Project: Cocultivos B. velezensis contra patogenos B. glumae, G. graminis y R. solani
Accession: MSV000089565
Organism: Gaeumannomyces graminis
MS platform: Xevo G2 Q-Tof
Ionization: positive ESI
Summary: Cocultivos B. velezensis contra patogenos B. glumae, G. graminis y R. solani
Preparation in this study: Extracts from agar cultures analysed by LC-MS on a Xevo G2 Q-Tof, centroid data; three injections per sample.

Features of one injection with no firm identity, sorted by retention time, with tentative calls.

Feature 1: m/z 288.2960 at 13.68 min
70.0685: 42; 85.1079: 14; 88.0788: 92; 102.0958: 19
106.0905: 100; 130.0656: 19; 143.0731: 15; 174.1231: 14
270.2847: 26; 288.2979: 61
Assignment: Precursor loses H2O to 270.2847. No confident formula. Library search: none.

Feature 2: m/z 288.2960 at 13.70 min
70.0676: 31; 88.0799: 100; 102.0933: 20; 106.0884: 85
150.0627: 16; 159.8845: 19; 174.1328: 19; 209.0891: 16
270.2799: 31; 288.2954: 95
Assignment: No confident formula. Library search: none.

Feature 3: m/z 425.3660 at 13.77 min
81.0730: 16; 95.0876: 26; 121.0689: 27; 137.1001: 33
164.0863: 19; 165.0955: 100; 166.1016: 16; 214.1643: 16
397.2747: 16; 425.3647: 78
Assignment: No confident formula. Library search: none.

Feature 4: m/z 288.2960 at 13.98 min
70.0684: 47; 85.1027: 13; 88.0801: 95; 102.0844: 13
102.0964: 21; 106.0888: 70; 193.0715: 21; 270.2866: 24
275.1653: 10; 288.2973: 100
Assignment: No confident formula. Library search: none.

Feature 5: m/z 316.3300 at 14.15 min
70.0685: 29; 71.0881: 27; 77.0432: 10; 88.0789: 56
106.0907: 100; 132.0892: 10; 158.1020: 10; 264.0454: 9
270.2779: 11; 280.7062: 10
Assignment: No confident formula. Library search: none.

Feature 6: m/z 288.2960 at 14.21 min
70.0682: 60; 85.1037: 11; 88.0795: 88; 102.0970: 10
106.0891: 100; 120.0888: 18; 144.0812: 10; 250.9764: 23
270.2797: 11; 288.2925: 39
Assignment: No confident formula. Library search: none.

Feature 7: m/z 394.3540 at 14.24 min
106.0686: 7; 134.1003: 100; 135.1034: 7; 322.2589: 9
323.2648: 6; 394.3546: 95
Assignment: Formula candidates: C25H48NS+ 0.21. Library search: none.

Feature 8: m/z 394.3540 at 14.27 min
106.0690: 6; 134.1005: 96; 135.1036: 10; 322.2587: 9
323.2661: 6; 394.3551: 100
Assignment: Formula candidates: C25H48NS+ 0.31. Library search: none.

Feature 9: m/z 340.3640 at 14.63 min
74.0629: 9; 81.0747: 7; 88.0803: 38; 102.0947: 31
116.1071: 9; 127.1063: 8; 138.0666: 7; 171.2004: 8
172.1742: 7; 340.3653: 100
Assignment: Fragments with one fitting formula: 138.0666 C6H8N3O+. No confident formula. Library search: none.

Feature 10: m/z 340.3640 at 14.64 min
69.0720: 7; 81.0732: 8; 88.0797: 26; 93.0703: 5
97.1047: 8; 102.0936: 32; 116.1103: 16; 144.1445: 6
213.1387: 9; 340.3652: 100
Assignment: Fragments with one fitting formula: 93.0703 C7H9+. No confident formula. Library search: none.

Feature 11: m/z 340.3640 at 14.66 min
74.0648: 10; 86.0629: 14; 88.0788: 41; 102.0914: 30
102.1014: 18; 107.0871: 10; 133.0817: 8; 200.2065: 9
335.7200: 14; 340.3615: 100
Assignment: No confident formula. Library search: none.

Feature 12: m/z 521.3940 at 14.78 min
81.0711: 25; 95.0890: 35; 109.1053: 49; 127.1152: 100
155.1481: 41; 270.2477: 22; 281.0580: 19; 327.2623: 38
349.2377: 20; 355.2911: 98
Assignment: Fragments with one fitting formula: 81.0711 C6H9+. No confident formula. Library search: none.

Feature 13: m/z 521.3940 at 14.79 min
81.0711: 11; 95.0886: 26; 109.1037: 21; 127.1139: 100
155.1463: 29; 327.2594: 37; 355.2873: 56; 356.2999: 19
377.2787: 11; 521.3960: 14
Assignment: Fragments with one fitting formula: 81.0711 C6H9+. No confident formula. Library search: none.

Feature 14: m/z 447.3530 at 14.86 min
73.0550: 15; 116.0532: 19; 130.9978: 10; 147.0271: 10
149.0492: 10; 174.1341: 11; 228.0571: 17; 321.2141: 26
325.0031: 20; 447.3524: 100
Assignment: No confident formula. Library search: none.

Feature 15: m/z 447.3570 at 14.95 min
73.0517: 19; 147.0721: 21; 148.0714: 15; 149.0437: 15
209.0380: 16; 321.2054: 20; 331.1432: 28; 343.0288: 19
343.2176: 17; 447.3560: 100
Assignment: No confident formula. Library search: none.

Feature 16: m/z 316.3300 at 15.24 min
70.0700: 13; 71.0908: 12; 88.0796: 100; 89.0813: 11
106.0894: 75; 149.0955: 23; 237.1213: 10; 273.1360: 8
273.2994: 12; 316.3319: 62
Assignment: No confident formula. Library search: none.

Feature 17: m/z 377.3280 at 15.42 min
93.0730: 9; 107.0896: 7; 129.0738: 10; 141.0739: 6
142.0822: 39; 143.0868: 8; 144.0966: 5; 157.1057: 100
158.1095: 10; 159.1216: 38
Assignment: Formula candidates: C25H45S+ 0.18. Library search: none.

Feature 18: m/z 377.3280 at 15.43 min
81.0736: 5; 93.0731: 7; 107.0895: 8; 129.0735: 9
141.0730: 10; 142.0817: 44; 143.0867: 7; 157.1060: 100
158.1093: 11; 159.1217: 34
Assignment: Formula candidates: C25H45S+ 0.12. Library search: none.

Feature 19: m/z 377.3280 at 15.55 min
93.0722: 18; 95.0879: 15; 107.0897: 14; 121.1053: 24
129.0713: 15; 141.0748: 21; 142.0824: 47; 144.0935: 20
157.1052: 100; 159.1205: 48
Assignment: Fragments with one fitting formula: 129.0713 C10H9+. No confident formula. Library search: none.

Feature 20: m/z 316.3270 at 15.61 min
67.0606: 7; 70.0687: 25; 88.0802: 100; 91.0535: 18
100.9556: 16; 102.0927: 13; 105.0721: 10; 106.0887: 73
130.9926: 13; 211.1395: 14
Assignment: Fragments with one fitting formula: 102.0927 C5H12NO+. No confident formula. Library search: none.

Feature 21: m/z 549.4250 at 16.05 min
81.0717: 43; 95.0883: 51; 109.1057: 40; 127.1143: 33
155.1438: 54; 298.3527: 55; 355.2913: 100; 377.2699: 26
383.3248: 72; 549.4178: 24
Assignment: No confident formula. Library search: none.

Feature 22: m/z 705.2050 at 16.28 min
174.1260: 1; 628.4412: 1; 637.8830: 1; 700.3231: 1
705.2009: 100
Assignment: Tentative composition C31H38NaO17+. This scan alone may not settle the call.

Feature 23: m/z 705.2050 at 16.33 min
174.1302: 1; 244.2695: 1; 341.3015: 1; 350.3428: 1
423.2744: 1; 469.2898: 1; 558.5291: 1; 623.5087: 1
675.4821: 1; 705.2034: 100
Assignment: Tentative composition C31H38NaO17+. This scan alone may not settle the call.

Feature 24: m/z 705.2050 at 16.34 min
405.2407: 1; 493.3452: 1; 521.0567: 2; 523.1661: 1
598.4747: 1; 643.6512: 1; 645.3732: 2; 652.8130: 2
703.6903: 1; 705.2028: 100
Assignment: Tentative composition C31H38NaO17+.

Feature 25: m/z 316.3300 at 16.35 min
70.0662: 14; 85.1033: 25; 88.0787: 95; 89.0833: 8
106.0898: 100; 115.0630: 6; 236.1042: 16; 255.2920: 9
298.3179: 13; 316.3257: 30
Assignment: Precursor loses H2O to 298.3179. Fragments with one fitting formula: 70.0662 C4H8N+. No confident formula. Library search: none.

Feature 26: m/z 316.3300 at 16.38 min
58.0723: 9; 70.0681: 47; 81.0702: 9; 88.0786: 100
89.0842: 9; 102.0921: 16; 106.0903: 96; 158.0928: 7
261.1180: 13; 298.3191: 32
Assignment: Precursor loses H2O to 298.3191. Fragments with one fitting formula: 102.0921 C5H12NO+, 81.0702 C6H9+. No confident formula. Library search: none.

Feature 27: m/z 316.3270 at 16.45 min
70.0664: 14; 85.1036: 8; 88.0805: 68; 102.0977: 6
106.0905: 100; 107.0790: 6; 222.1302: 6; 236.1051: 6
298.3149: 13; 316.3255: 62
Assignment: Precursor loses H2O to 298.3149. Fragments with one fitting formula: 70.0664 C4H8N+. No confident formula. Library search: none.

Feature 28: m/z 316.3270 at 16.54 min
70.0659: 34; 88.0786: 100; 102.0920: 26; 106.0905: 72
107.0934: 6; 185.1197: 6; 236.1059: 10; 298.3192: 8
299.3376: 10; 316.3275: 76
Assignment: Fragments with one fitting formula: 102.0920 C5H12NO+, 70.0659 C4H8N+. No confident formula. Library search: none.

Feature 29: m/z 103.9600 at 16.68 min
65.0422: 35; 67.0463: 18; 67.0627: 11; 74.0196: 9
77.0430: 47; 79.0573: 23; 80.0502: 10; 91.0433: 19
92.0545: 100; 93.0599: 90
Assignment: No confident formula. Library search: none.

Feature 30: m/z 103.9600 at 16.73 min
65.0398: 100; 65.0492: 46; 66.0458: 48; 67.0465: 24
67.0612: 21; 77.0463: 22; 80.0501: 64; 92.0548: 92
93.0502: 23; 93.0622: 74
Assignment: No confident formula. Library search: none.
